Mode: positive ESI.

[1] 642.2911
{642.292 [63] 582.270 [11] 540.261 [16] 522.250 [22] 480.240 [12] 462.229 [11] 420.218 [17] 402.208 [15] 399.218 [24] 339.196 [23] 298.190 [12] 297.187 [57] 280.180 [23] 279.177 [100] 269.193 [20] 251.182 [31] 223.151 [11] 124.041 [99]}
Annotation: Precursor loses C2H4O2 to 582.270, C6H10O5 to 480.240, C6H12O6 to 462.229. Tentatively C=C1C(OC(C)=O)CC(OC(=O)c2cccnc2)C(C)(C)C=CC(C)C(=O)C2(OC(C)=O)CC(C)C(OC(C)=O)C2C1OC(C)=O or a related isomer (C34H43NO11, [M+H]+). Class: Prenol lipids. RT 370 s.
Possible structures for C34H43NO11 [M+H]+ (probability): C=C1C(OC(C)=O)CC(OC(=O)c2cccnc2)C(C)(C)C=CC(C)C(=O)C2(OC(C)=O)CC(C)C(OC(C)=O)C2C1OC(C)=O (27%); C=C1CC(OC(C)=O)C(OC(=O)c2cccnc2)C(C)(C)C=CC(C)C(=O)C2(OC(C)=O)CC(C)C(OC(C)=O)C2C1OC(C)=O (7%); none of these (66%)

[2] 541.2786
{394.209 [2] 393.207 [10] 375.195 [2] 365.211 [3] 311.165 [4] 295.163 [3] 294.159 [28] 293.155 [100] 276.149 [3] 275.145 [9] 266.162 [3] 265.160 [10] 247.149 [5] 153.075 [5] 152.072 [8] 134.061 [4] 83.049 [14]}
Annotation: Ion formula probably C31H41O8+. RT 386 s.
Possible structures (probability): CC=C(C)C(=O)OCC1(C)C2C3C=C(COC(C)=O)CC4(O)C(=O)C(C)=CC4C3(O)C(C)CC21OC(=O)C(C)C as [M+H-H2O]+ (9%); CC=C(C)C(=O)OC12CC(C)C3(O)C(C=C(COC(C)=O)CC4(O)C(=O)C(C)=CC43)C1C2(C)COC(=O)C(C)C as [M+H-H2O]+ (6%); CC=C(C)C(=O)OCC1(C)C2C3C=C(COC(C)=O)C=C4C(=O)C(C)=CC4C3(O)C(C)CC21OC(=O)C(C)C as [M+H]+ (in silico) (4%); none of these (81%)

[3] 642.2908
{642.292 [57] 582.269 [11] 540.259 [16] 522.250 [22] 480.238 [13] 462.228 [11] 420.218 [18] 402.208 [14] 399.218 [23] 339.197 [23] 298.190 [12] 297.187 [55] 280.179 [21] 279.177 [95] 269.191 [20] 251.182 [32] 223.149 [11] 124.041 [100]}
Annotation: Precursor loses C2H4O2 to 582.269, C6H10O5 to 480.238, C6H12O6 to 462.228. Tentatively C=C1C(OC(C)=O)CC(OC(=O)c2cccnc2)C(C)(C)C=CC(C)C(=O)C2(OC(C)=O)CC(C)C(OC(C)=O)C2C1OC(C)=O or a related isomer (C34H43NO11, [M+H]+). Class: Prenol lipids. RT 370 s.
Possible structures for C34H43NO11 [M+H]+ (probability): C=C1C(OC(C)=O)CC(OC(=O)c2cccnc2)C(C)(C)C=CC(C)C(=O)C2(OC(C)=O)CC(C)C(OC(C)=O)C2C1OC(C)=O (27%); C=C1CC(OC(C)=O)C(OC(=O)c2cccnc2)C(C)(C)C=CC(C)C(=O)C2(OC(C)=O)CC(C)C(OC(C)=O)C2C1OC(C)=O (7%); none of these (66%)

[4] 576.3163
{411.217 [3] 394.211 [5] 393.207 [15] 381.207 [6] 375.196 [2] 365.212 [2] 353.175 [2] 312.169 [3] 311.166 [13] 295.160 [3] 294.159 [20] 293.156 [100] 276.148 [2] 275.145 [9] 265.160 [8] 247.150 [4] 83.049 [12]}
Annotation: Main product ions: 393.207 C18H33O9+, 83.049 C5H7O+. Tentatively CC=C(C)C(=O)OCC1(C)C2C3C=C(COC(C)=O)CC4(O)C(=O)C(C)=CC4C3(O)C(C)CC21OC(=O)C(C)C or a related isomer (C31H42O9, [M+NH4]+). Class: Prenol lipids. RT 382 s.
Possible structures for C31H42O9 [M+NH4]+ (probability): CC=C(C)C(=O)OCC1(C)C2C3C=C(COC(C)=O)CC4(O)C(=O)C(C)=CC4C3(O)C(C)CC21OC(=O)C(C)C (18%); CC=C(C)C(=O)OC12CC(C)C3(O)C(C=C(COC(C)=O)CC4(O)C(=O)C(C)=CC43)C1C2(C)COC(=O)C(C)C (11%); none of these (71%)

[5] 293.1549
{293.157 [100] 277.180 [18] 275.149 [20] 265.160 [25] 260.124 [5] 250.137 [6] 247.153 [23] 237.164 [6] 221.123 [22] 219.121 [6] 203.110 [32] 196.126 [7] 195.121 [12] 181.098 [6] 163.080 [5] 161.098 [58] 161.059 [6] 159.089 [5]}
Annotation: Precursor loses CO to 265.160. Formula candidates: C17H25O2S+ (score 0.45, explains 74%). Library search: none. RT 384 s.

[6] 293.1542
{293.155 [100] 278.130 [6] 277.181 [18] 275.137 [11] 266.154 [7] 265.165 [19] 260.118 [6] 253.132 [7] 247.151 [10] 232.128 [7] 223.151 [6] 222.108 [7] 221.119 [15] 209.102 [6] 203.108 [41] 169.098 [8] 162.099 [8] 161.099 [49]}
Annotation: Precursor loses CH2O2 to 247.151. Ion formula probably C20H21O2+. This scan alone may not settle the call. RT 383 s.

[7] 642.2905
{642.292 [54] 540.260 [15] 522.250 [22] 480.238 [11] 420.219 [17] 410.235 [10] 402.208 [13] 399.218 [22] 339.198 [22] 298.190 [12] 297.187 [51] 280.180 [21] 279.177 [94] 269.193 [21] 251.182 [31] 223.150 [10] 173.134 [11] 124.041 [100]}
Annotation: Precursor loses C6H10O5 to 480.238. Fragments: 279.177 C13H27O6+, 124.041 C6H6NO2+. Tentatively C=C1C(OC(C)=O)CC(OC(=O)c2cccnc2)C(C)(C)C=CC(C)C(=O)C2(OC(C)=O)CC(C)C(OC(C)=O)C2C1OC(C)=O or a related isomer (C34H43NO11, [M+H]+). Class: Prenol lipids. RT 364 s.
Possible structures for C34H43NO11 [M+H]+ (probability): C=C1C(OC(C)=O)CC(OC(=O)c2cccnc2)C(C)(C)C=CC(C)C(=O)C2(OC(C)=O)CC(C)C(OC(C)=O)C2C1OC(C)=O (27%); C=C1CC(OC(C)=O)C(OC(=O)c2cccnc2)C(C)(C)C=CC(C)C(=O)C2(OC(C)=O)CC(C)C(OC(C)=O)C2C1OC(C)=O (7%); none of these (66%)

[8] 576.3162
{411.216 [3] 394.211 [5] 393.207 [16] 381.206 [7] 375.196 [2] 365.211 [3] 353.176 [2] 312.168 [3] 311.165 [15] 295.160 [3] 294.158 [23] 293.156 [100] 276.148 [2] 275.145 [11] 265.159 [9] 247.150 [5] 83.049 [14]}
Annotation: Tentatively CC=C(C)C(=O)OCC1(C)C2C3C=C(COC(C)=O)CC4(O)C(=O)C(C)=CC4C3(O)C(C)CC21OC(=O)C(C)C or a related isomer (C31H42O9, [M+NH4]+). Class: Prenol lipids. RT 378 s.
Possible structures for C31H42O9 [M+NH4]+ (probability): CC=C(C)C(=O)OCC1(C)C2C3C=C(COC(C)=O)CC4(O)C(=O)C(C)=CC4C3(O)C(C)CC21OC(=O)C(C)C (18%); CC=C(C)C(=O)OC12CC(C)C3(O)C(C=C(COC(C)=O)CC4(O)C(=O)C(C)=CC43)C1C2(C)COC(=O)C(C)C (11%); none of these (71%)

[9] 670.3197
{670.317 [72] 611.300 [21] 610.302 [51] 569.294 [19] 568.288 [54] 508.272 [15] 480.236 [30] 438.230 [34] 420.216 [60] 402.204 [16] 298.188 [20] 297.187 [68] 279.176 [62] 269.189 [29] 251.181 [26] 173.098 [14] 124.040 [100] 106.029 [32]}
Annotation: Precursor loses C2H4O2 to 610.302. Fragment formulas: 420.216 C26H30NO4+, 124.040 C6H6NO2+. Tentatively C=C1CC(OC(C)=O)C(OC(=O)c2cccnc2)C(C)(C)C=CC(C)C(=O)C2(OC(C)=O)CC(C)C(OC(=O)C(C)C)C2C1OC(C)=O or a related isomer (C36H47NO11, [M+H]+). RT 389 s.
Possible structures for C36H47NO11 [M+H]+ (probability): C=C1CC(OC(C)=O)C(OC(=O)c2cccnc2)C(C)(C)C=CC(C)C(=O)C2(OC(C)=O)CC(C)C(OC(=O)C(C)C)C2C1OC(C)=O (24%); Esulatin M, (rel)-, C=C1C(OC(=O)C(C)C)CC(OC(=O)c2cccnc2)C(C)(C)C=CC(C)C(=O)C2(OC(C)=O)CC(C)C(OC(C)=O)C2C1OC(C)=O (9%); none of these (67%)

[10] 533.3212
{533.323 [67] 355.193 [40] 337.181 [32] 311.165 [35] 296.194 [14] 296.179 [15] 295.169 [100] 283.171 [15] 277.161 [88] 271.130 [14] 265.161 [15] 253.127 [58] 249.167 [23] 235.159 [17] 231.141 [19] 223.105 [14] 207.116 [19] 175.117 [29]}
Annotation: Ion formula probably C29H45N2O7+. Another ion of the same compound would help confirm this. RT 362 s.

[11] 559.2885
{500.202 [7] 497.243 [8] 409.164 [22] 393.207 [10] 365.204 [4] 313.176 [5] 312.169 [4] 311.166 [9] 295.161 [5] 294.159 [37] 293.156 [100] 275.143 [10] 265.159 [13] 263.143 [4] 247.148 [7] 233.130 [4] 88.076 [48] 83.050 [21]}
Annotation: Likely formula C31H42O9 ([M+H]+, ion C31H43O9+). Class: Prenol lipids. RT 380 s.
Possible structures for C31H42O9 [M+H]+ (probability): CC=C(C)C(=O)OCC1(C)C2C3C=C(COC(C)=O)CC4(O)C(=O)C(C)=CC4C3(O)C(C)CC21OC(=O)C(C)C (30%); CC=C(C)C(=O)OC12CC(C)C3(O)C(C=C(COC(C)=O)CC4(O)C(=O)C(C)=CC43)C1C2(C)COC(=O)C(C)C (13%); none of these (57%)

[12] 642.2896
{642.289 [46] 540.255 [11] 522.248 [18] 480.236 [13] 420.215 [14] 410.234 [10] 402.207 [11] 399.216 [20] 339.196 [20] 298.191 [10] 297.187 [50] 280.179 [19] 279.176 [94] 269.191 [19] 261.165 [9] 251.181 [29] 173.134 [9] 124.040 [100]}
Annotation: Precursor loses C6H10O5 to 480.236. Main product ions: 279.176 C20H23O+, 124.040 C6H6NO2+. Tentatively C=C1C(OC(C)=O)CC(OC(=O)c2cccnc2)C(C)(C)C=CC(C)C(=O)C2(OC(C)=O)CC(C)C(OC(C)=O)C2C1OC(C)=O or a related isomer (C34H43NO11, [M+H]+). RT 372 s.
Possible structures for C34H43NO11 [M+H]+ (probability): C=C1C(OC(C)=O)CC(OC(=O)c2cccnc2)C(C)(C)C=CC(C)C(=O)C2(OC(C)=O)CC(C)C(OC(C)=O)C2C1OC(C)=O (27%); C=C1CC(OC(C)=O)C(OC(=O)c2cccnc2)C(C)(C)C=CC(C)C(=O)C2(OC(C)=O)CC(C)C(OC(C)=O)C2C1OC(C)=O (7%); none of these (66%)

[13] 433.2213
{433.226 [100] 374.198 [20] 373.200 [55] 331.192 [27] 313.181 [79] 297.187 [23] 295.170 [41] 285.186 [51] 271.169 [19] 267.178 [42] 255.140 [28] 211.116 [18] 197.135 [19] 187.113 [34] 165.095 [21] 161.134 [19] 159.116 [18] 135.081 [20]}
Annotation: Precursor loses C2H4O2 to 373.200, C6H10O5 to 271.169. Ion formula probably C24H33O7+. RT 377 s.

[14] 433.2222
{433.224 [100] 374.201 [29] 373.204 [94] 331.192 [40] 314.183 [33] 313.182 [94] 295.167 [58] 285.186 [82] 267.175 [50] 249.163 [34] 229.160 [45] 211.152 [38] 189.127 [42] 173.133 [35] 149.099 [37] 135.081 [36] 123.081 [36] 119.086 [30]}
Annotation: Ion formula probably C24H33O7+. This scan alone may not settle the call. RT 360 s.

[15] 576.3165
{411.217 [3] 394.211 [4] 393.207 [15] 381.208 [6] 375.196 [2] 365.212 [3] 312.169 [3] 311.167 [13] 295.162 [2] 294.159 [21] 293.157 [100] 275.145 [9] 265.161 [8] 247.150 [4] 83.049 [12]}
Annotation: Peaks explained: 393.207 C18H33O9+, 293.157 C13H25O7+, 83.049 C5H7O+. Tentatively CC=C(C)C(=O)OCC1(C)C2C3C=C(COC(C)=O)CC4(O)C(=O)C(C)=CC4C3(O)C(C)CC21OC(=O)C(C)C or a related isomer (C31H42O9, [M+NH4]+). Class: Prenol lipids. RT 381 s.
Possible structures for C31H42O9 [M+NH4]+ (probability): CC=C(C)C(=O)OCC1(C)C2C3C=C(COC(C)=O)CC4(O)C(=O)C(C)=CC4C3(O)C(C)CC21OC(=O)C(C)C (18%); CC=C(C)C(=O)OC12CC(C)C3(O)C(C=C(COC(C)=O)CC4(O)C(=O)C(C)=CC43)C1C2(C)COC(=O)C(C)C (11%); none of these (71%)

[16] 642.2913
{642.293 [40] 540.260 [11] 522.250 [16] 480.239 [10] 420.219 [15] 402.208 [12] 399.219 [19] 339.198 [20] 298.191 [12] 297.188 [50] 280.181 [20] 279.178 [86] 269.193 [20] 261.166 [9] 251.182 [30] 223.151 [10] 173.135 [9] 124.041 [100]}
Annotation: Precursor loses C6H10O5 to 480.239. The ion is C34H44NO11+. Class: Prenol lipids. RT 368 s.

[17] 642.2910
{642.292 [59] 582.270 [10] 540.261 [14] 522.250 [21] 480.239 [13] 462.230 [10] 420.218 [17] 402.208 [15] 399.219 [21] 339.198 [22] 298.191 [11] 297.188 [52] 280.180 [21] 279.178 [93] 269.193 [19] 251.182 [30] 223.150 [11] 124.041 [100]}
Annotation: Precursor loses C2H4O2 to 582.270, C6H10O5 to 480.239, C6H12O6 to 462.230. Main product ions: 279.178 C13H27O6+, 251.182 C12H27O5+. The ion is C34H44NO11+. Class: Prenol lipids. RT 366 s.

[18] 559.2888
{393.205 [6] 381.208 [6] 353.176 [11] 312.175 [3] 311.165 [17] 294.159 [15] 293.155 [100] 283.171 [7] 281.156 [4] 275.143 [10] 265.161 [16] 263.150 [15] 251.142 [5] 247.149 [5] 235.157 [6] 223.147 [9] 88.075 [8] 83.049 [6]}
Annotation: Likely formula C31H42O9 ([M+H]+, ion C31H43O9+). RT 386 s.
Possible structures for C31H42O9 [M+H]+ (probability): CC=C(C)C(=O)OCC1(C)C2C3C=C(COC(C)=O)CC4(O)C(=O)C(C)=CC4C3(O)C(C)CC21OC(=O)C(C)C (30%); CC=C(C)C(=O)OC12CC(C)C3(O)C(C=C(COC(C)=O)CC4(O)C(=O)C(C)=CC43)C1C2(C)COC(=O)C(C)C (13%); none of these (57%)

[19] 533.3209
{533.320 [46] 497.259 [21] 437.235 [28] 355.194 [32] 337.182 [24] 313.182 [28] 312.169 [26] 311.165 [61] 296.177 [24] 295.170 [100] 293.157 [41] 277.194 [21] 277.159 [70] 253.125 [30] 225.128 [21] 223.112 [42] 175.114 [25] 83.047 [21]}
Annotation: Ion formula probably C29H45N2O7+. Another ion of the same compound would help confirm this. RT 361 s.

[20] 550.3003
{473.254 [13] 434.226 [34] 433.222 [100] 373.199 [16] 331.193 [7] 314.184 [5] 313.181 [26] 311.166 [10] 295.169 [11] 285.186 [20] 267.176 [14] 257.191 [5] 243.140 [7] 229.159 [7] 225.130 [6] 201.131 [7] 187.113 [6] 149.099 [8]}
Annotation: Fragment formulas: 433.222 C24H33O7+, 373.199 C22H29O5+, 313.181 C20H25O3+, 285.186 C19H25O2+. Tentatively CC=C(C)C(=O)OC1C(C)=CC23OC2(CC(C)C3OC(C)=O)C(=O)C(C)C(OC(C)=O)C2C(C1O)C2(C)C or a related isomer (C29H40O9, [M+NH4]+). Class: Prenol lipids. RT 380 s.

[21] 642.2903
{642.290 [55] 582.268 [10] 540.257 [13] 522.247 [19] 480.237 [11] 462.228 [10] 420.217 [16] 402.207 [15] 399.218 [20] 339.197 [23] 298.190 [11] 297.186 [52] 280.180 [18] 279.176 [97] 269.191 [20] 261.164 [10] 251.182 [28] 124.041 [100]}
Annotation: Precursor loses C6H10O5 to 480.237. Assigned ions: 297.186 C20H25O2+, 124.041 C6H6NO2+. Tentatively C=C1C(OC(C)=O)CC(OC(=O)c2cccnc2)C(C)(C)C=CC(C)C(=O)C2(OC(C)=O)CC(C)C(OC(C)=O)C2C1OC(C)=O or a related isomer (C34H43NO11, [M+H]+). Class: Prenol lipids. RT 371 s.
Possible structures for C34H43NO11 [M+H]+ (probability): C=C1C(OC(C)=O)CC(OC(=O)c2cccnc2)C(C)(C)C=CC(C)C(=O)C2(OC(C)=O)CC(C)C(OC(C)=O)C2C1OC(C)=O (27%); C=C1CC(OC(C)=O)C(OC(=O)c2cccnc2)C(C)(C)C=CC(C)C(=O)C2(OC(C)=O)CC(C)C(OC(C)=O)C2C1OC(C)=O (7%); none of these (66%)

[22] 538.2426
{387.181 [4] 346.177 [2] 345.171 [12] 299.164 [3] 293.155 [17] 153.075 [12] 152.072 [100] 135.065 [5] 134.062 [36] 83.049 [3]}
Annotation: Main product ions: 293.155 C20H21O2+, 134.062 C8H8NO+. Likely formula C30H35NO8 ([M+H]+, ion C30H36NO8+). Much of the strong signal is not assigned to this ion. RT 381 s.

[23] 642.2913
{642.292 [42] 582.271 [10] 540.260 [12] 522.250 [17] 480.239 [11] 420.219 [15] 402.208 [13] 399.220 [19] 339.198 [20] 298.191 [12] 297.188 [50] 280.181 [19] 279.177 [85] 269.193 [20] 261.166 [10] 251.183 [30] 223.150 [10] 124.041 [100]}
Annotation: Precursor loses C6H10O5 to 480.239. The ion is C34H44NO11+. Class: Prenol lipids. RT 369 s.

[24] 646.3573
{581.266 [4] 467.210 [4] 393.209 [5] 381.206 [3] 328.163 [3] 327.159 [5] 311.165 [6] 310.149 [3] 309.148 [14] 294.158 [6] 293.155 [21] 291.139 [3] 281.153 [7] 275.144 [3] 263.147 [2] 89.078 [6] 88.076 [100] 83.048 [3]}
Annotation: By mass alone: 88.076 C4H10NO+. Formula candidates: C35H52NO10+ (score 0.17, explains 89%). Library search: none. RT 387 s.

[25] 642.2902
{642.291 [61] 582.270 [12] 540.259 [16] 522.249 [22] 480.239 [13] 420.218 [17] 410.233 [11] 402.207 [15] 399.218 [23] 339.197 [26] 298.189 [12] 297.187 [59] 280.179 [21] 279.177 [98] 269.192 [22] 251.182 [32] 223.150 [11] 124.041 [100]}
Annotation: Precursor loses C2H4O2 to 582.270, C6H10O5 to 480.239. Fragments: 582.270 C32H40NO9+, 540.259 C30H38NO8+, 522.249 C30H36NO7+, 279.177 C13H27O6+, 269.192 C19H25O+, 124.041 C6H6NO2+. Tentatively C=C1C(OC(C)=O)CC(OC(=O)c2cccnc2)C(C)(C)C=CC(C)C(=O)C2(OC(C)=O)CC(C)C(OC(C)=O)C2C1OC(C)=O or a related isomer (C34H43NO11, [M+H]+). Class: Prenol lipids. RT 371 s.
Possible structures for C34H43NO11 [M+H]+ (probability): C=C1C(OC(C)=O)CC(OC(=O)c2cccnc2)C(C)(C)C=CC(C)C(=O)C2(OC(C)=O)CC(C)C(OC(C)=O)C2C1OC(C)=O (27%); C=C1CC(OC(C)=O)C(OC(=O)c2cccnc2)C(C)(C)C=CC(C)C(=O)C2(OC(C)=O)CC(C)C(OC(C)=O)C2C1OC(C)=O (7%); none of these (66%)

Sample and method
MS platform: Maxis II q-TOF
Preparation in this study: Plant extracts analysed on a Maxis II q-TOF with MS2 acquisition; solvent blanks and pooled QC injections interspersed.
Run type: pooled QC
Study: Various plant parts
Tags: Euphorbia, LC-MS
